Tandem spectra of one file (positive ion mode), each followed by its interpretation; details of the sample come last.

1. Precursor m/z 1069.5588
{"mzs": [127.0389,141.0184,145.0497,147.0654,201.1638,203.1798,217.1954,405.3524,406.3566,423.3626,424.3657,567.4047,581.3829,599.3929], "intensities": [9.0,6.8,28.9,7.6,5.9,6.7,10.2,22.5,7.6,100.0,30.7,11.9,7.0,8.1], "annotation": ["C6H7O3+","C6H5O4+","C6H9O4+","C6H11O4+","C15H21+","C15H23+","C16H25+","C30H45+","","C30H47O+","","","","C36H55O7+"]}
Annotation: Likely Soyasaponin bg, CC1=C(O)C(=O)CC(OC2CC(C)(C)CC3C4=CCC5C6(C)CCC(OC7OC(C(=O)O)C(O)C(O)C7OC7OC(CO)C(O)C(O)C7OC7OC(C)C(O)C(O)C7O)C(C)(CO)C6CCC5(C)C4(C)CCC23C)O1 or a close isomer (C54H84O21, [M+H]+). Eluted at 358 s.
Possible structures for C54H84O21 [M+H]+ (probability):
  Soyasaponin bg, CC1=C(O)C(=O)CC(OC2CC(C)(C)CC3C4=CCC5C6(C)CCC(OC7OC(C(=O)O)C(O)C(O)C7OC7OC(CO)C(O)C(O)C7OC7OC(C)C(O)C(O)C7O)C(C)(CO)C6CCC5(C)C4(C)CCC23C)O1: 0.72
  not listed: 0.28

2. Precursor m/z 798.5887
{"mzs": [309.2569,355.2635,356.2665,357.2764,373.2730,374.2774,391.2852,392.2870,401.2499,411.2446,413.1996,413.2677,414.2707], "intensities": [6.1,7.2,7.8,5.7,47.3,10.7,32.3,12.0,4.3,4.6,4.5,100.0,14.8], "annotation": ["C23H33+","C24H35O2+","","","C24H37O3+","","C24H39O4+","","","","","C26H37O4+",""]}
Annotation: Tentative composition C48H80NO8+. This ion alone may not settle the call. Eluted at 367 s.

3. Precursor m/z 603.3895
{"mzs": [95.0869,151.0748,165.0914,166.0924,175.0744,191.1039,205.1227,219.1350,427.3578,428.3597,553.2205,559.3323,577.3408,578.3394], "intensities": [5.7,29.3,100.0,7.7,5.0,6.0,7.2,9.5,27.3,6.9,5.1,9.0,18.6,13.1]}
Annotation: Mass differences fit C6H8O6 to 427.3578. Low-mass fragments fit 165.0914 C10H13O2+. No formula scored well. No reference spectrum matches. Eluted at 375 s.

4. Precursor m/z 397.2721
{"mzs": [95.0851,107.0868,133.1042,135.1194,145.1035,147.1175,201.1605,203.1814,215.1801,225.1643,229.1976,357.2766,358.2787,397.2718], "intensities": [3.5,2.1,2.4,2.0,2.1,3.7,2.1,2.0,2.5,2.1,3.0,12.2,2.8,100.0], "annotation": ["C7H11+","","","","","C11H15+","","","C16H23+ loss of C8H15NaO3","C17H21+ loss of C7H17NaO3","","","","C24H38NaO3+ (precursor)"]}
Annotation: Tentative composition C24H38NaO3+. This scan alone may not settle the call. Eluted at 342 s.

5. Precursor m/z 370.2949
{"mzs": [85.0288,105.0697,119.0853,145.1017,147.1152,157.1007,159.1187,161.1329,199.1486,313.2406,337.2572,355.2639,356.2654,370.2951], "intensities": [100.0,10.0,12.1,18.8,11.4,12.5,17.3,9.8,24.7,18.3,14.1,40.3,10.5,24.2], "annotation": ["C4H5O2+","C8H9+","C9H11+","C11H13+","","C12H13+","","C12H17+","C15H19+ loss of C6H21NO4","","","","","C21H40NO4+ (precursor)"]}
Annotation: A weak lead: CAR 14:1, C21H40NO4, [M]+. Eluted at 370 s.

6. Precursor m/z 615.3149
{"mzs": [146.0567,180.1014,190.0834,202.0843,203.0869,281.1620,313.1530,314.1563,315.1576,325.1526,326.1561,367.1653,490.2304,615.3150], "intensities": [4.4,3.4,3.7,52.0,5.5,3.9,100.0,13.5,4.0,50.6,10.7,4.5,8.9,35.6], "annotation": ["C4H8N3O3+","","","C10H13NNaO2+","","","C16H22N2NaO3+","","","C17H22N2NaO3+","","C21H23N2O4+","C26H33N3NaO5+ loss of C7H11NO","C33H44N4NaO6+ (precursor)"]}
Annotation: [M+Na]+ of C33H44N4O6, probably Urobilinogen, CCC1=C(C)C(Cc2[nH]c(Cc3[nH]c(CC4NC(=O)C(C)=C4CC)c(C)c3CCC(=O)O)c(CCC(=O)O)c2C)NC1=O. Eluted at 347 s.
Possible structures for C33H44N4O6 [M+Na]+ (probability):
  Urobilinogen, CCC1=C(C)C(Cc2[nH]c(Cc3[nH]c(CC4NC(=O)C(C)=C4CC)c(C)c3CCC(=O)O)c(CCC(=O)O)c2C)NC1=O: 0.72
  CCC1=C(C)C(Cc2[nH]c(Cc3[nH]c(CC4NC(=O)C(CC)=C4C)c(C)c3CCC(=O)O)c(CCC(=O)O)c2C)NC1=O: 0.08
  not listed: 0.20

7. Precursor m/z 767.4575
{"mzs": [141.0188,159.0288,163.1486,177.1640,189.1639,203.1783,217.1958,221.1898,247.2068,405.3506,423.3631,424.3650,441.3725,442.3770], "intensities": [40.2,13.0,12.3,14.0,14.2,32.5,17.8,14.5,18.5,14.4,100.0,31.4,87.3,33.3], "annotation": ["C6H5O4+","C6H7O5+","C12H19+","C13H21+","C14H21+","","C16H25+","C15H25O+","","C30H45+","C30H47O+","","C30H49O2+",""]}
Annotation: Likely Soyasaponin IV, CC1(C)CC(O)C2(C)CCC3(C)C(=CCC4C5(C)CCC(OC6OC(C(=O)O)C(O)C(O)C6OC6OCC(O)C(O)C6O)C(C)(CO)C5CCC43C)C2C1 or a close isomer (C41H66O13, [M+H]+). Eluted at 351 s.
Possible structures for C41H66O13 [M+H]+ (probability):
  Soyasaponin IV, CC1(C)CC(O)C2(C)CCC3(C)C(=CCC4C5(C)CCC(OC6OC(C(=O)O)C(O)C(O)C6OC6OCC(O)C(O)C6O)C(C)(CO)C5CCC43C)C2C1: 0.31
  CC1(C)CC(O)C2(C)CCC3(C)C(=CCC4C5(C)CCC(OC6OC(C(=O)O)C(O)C(O)C6OC6OC(CO)C(O)C6O)C(C)(CO)C5CCC43C)C2C1: 0.05
  not listed: 0.64

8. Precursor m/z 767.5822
{"mzs": [135.1169,147.1171,161.1330,247.1697,261.1853,321.2585,339.2690,340.2722,355.2644,357.2795,358.2827,359.2846,373.2742,375.2885], "intensities": [3.6,2.9,2.8,3.0,2.6,3.5,13.8,4.0,4.8,100.0,26.3,3.5,3.9,6.0], "annotation": ["","","","","","","C24H35O+","","C24H35O2+","C24H37O2+","","","","C24H39O3+"]}
Annotation: Tentatively CC(CCC(=O)OC1CCC2(C)C(CCC3C2CC(O)C2(C)C(C(C)CCC(=O)O)CCC32)C1)C1CCC2C3CCC4CC(O)CCC4(C)C3CC(O)C12C or a related isomer (C48H78O7, [M+H]+). Class: Steroids and steroid derivatives. Eluted at 361 s.
Possible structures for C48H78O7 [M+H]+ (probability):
  CC(CCC(=O)OC1CCC2(C)C(C1)CC(O)C1C2CCC2(C)C(C(C)CCC(=O)O)CCC12)C1CCC2C3C(O)CC4CC(O)CCC4(C)C3CCC12C: 0.12
  CC(CCC(=O)OC1CCC2(C)C(CCC3C2CC(O)C2(C)C(C(C)CCC(=O)O)CCC32)C1)C1CCC2C3CCC4CC(O)CCC4(C)C3CC(O)C12C: 0.08
  CC(CCC(=O)O)C1CCC2C3C(O)CC4CC(OC(=O)CCC(C)C5CCC6C7CCC8CC(O)CCC8(C)C7CC(O)C56C)CCC4(C)C3CCC12C: 0.03
  CC(CCC(=O)OC1CCC2(C)C(C1)CC(O)C1C2CCC2(C)C(C(C)CCC(=O)O)CCC12)C1CCC2C3CC(O)C4CC(O)CCC4(C)C3CCC12C: 0.03
  CC(CCC(=O)OC1CC2CC(O)CCC2(C)C2CCC3(C)C(C(C)CCC(=O)O)CCC3C12)C1CCC2C3C(O)CC4CC(O)CCC4(C)C3CCC12C: 0.03
  not listed: 0.71

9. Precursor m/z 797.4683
{"mzs": [141.0184,159.0284,163.0607,177.1641,203.1797,217.1952,221.1885,247.2053,383.3322,405.3527,423.3624,424.3656,441.3721,442.3765], "intensities": [42.7,14.3,21.8,14.5,29.0,20.6,15.2,12.7,12.3,17.2,100.0,37.1,82.8,24.1], "annotation": ["C6H5O4+","C6H7O5+","C6H11O5+","C13H21+","C15H23+","C16H25+","","C17H27O+","C27H43O+","C30H45+","C30H47O+","","C30H49O2+",""]}
Annotation: Tentatively Soyasaponin III, CC1(C)CC(O)C2(C)CCC3(C)C(=CCC4C5(C)CCC(OC6OC(C(=O)O)C(O)C(O)C6OC6OC(CO)C(O)C(O)C6O)C(C)(CO)C5CCC43C)C2C1 or a related isomer (C42H68O14, [M+H]+). Class: Prenol lipids. Eluted at 348 s.
Possible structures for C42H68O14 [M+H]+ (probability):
  Soyasaponin III, CC1(C)CC(O)C2(C)CCC3(C)C(=CCC4C5(C)CCC(OC6OC(C(=O)O)C(O)C(O)C6OC6OC(CO)C(O)C(O)C6O)C(C)(CO)C5CCC43C)C2C1: 0.69
  CC1(C)CC2C3=CCC4C5(C)CCC(OC6OC(C(=O)O)C(O)C(O)C6OC6OC(CO)C(O)C(O)C6O)C(C)(CO)C5CCC4(C)C3(C)CCC2(C)CC1O: 0.07
  not listed: 0.24

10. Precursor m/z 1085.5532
{"mzs": [127.0391,141.0177,145.0501,163.0602,201.1660,217.1973,365.3203,405.3531,406.3545,423.3625,424.3636,567.4014,581.3802,599.3972], "intensities": [12.0,6.2,27.9,21.4,5.8,12.6,7.3,26.1,5.5,100.0,27.2,12.3,8.0,8.2], "annotation": ["C6H7O3+","C6H5O4+","C6H9O4+","C6H11O5+","","","C27H41+","","","C30H47O+","","","",""]}
Annotation: Likely CC1=C(O)C(=O)CC(OC2CC(C)(C)CC3C4=CCC5C6(C)CCC(OC7OC(C(=O)O)C(O)C(O)C7OC7OC(CO)C(O)C(O)C7OC7OC(CO)C(O)C(O)C7O)C(C)(CO)C6CCC5(C)C4(C)CCC23C)O1 or a close isomer (C54H84O22, [M+H]+). Class: Prenol lipids. Eluted at 355 s.
Possible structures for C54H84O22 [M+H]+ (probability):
  CC1=C(O)C(=O)CC(OC2CC(C)(C)CC3C4=CCC5C6(C)CCC(OC7OC(C(=O)O)C(O)C(O)C7OC7OC(CO)C(O)C(O)C7OC7OC(CO)C(O)C(O)C7O)C(C)(CO)C6CCC5(C)C4(C)CCC23C)O1: 0.70
  CC1=C(O)C(=O)CC(OC23CCC(C)(C)CC2C2=CCC4C5(C)CCC(OC6OC(C(=O)O)C(O)C(O)C6OC6OC(CO)C(O)C(O)C6OC6OC(CO)C(O)C(O)C6O)C(C)(CO)C5CCC4(C)C2(C)CC3C)O1: 0.07
  not listed: 0.23

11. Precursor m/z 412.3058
{"mzs": [85.0289,93.0698,95.0846,107.0861,109.1016,121.1011,135.1171,144.1027,191.1785,209.1899,355.2635,357.2794,392.2464,412.3058], "intensities": [11.5,14.0,12.7,16.1,20.4,38.8,30.8,13.9,34.8,13.3,13.0,20.8,14.4,100.0], "annotation": ["C4H5O2+","C7H9+","C7H11+","C8H11+","C8H13+","C9H13+","C10H15+","C7H14NO2+","","C14H25O+","","","","C23H42NO5+ (precursor)"]}
Annotation: The ion is C23H42NO5+. This scan alone may not settle the call. Eluted at 363 s.

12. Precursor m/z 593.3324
{"mzs": [124.0757,180.1020,181.1050,303.1701,304.1733,343.1657,344.1718,345.1760,468.2489,469.2535], "intensities": [6.0,100.0,12.1,49.4,9.3,11.6,8.6,2.1,7.7,2.4], "annotation": ["C7H10NO+","C10H14NO2+","","C17H23N2O3+","","C19H23N2O4+","","","C26H34N3O5+ loss of C7H11NO",""]}
Annotation: Tentatively Urobilinogen, CCC1=C(C)C(Cc2[nH]c(Cc3[nH]c(CC4NC(=O)C(C)=C4CC)c(C)c3CCC(=O)O)c(CCC(=O)O)c2C)NC1=O (C33H44N4O6, [M+H]+). Class: Tetrapyrroles and derivatives. Eluted at 346 s.
Possible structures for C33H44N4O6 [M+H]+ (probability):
  Urobilinogen, CCC1=C(C)C(Cc2[nH]c(Cc3[nH]c(CC4NC(=O)C(C)=C4CC)c(C)c3CCC(=O)O)c(CCC(=O)O)c2C)NC1=O: 0.65
  CCC1=C(C)C(Cc2[nH]c(Cc3[nH]c(CC4NC(=O)C(CC)=C4C)c(C)c3CCC(=O)O)c(CCC(=O)O)c2C)NC1=O: 0.06
  not listed: 0.29

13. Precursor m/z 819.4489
{"mzs": [245.1451,329.1371,337.2589,355.2601,356.2674,361.0744,373.2729,411.2207,429.2240,429.2641,431.2723,432.2827,819.4521], "intensities": [6.3,5.0,5.6,32.3,11.3,21.0,27.2,6.0,7.2,5.7,32.9,10.4,100.0], "annotation": ["","C17H22NaO5+","C17H37O6+","C22H36NaO2+","","C12H18NaO11+","C24H37O3+","","C23H34NaO6+","C26H37O5+","","C33H36+•","C42H68NaO14+ (precursor)"]}
Annotation: Likely formula C42H68O14 ([M+Na]+, ion C42H68NaO14+). Eluted at 350 s.
Possible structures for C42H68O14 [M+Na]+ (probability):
  Soyasaponin III, CC1(C)CC(O)C2(C)CCC3(C)C(=CCC4C5(C)CCC(OC6OC(C(=O)O)C(O)C(O)C6OC6OC(CO)C(O)C(O)C6O)C(C)(CO)C5CCC43C)C2C1: 0.31
  CC1(C)CCC2(CO)C(O)CC3(C)C(=CCC4C5(C)CCC(OC6OC(C(=O)O)C(O)C(O)C6OC6OC(CO)C(O)C(O)C6O)C(C)(C)C5CCC43C)C2C1: 0.05
  CC1(C)CC2C3=CCC4C5(C)CCC(OC6OC(C(=O)O)C(O)C(O)C6OC6OC(CO)C(O)C(O)C6O)C(C)(CO)C5CCC4(C)C3(C)CCC2(C)CC1O: 0.04
  not listed: 0.60

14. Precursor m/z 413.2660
{"mzs": [85.0287,109.1009,121.1013,135.1153,145.1006,147.1178,159.1165,161.1304,173.1309,191.1809,289.2146,397.3129,411.2468,413.2667], "intensities": [18.0,13.6,13.7,17.9,12.3,23.0,22.2,13.2,14.1,12.1,33.9,45.3,24.5,100.0], "annotation": ["C4H5O2+","C8H13+","C9H13+","","C11H13+","C11H15+","C12H15+","","","","C17H30NaO2+ loss of C7H8O2","","","C24H38NaO4+ (precursor)"]}
Annotation: The ion is C24H38NaO4+. This scan alone may not settle the call. Eluted at 367 s.

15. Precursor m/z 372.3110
{"mzs": [95.0853,121.1018,133.1016,135.1172,147.1172,149.1331,161.1330,163.1477,175.1477,195.1373,201.1638,215.1799,275.2001,357.2782], "intensities": [30.9,27.1,38.9,44.2,40.2,40.6,49.0,26.8,41.7,23.3,26.0,34.5,22.4,100.0], "annotation": ["C7H11+","C9H13+","C10H13+","C10H15+","C11H15+","C11H17+","C12H17+","C12H19+","C13H19+ loss of C8H23NO4","C12H19O2+ loss of C9H23NO2","C15H21+ loss of C6H21NO4","","",""]}
Annotation: The ion is C21H42NO4+. This scan alone may not settle the call. Eluted at 377 s.

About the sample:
Sample origin: Acinonyx jubatus
Instrument: maXis
Sample metadata: time: Pre-transition; health: unhealthy; method: C18 positive ESI maXis; treatment: diet change to new meat diet; material: feces
Study: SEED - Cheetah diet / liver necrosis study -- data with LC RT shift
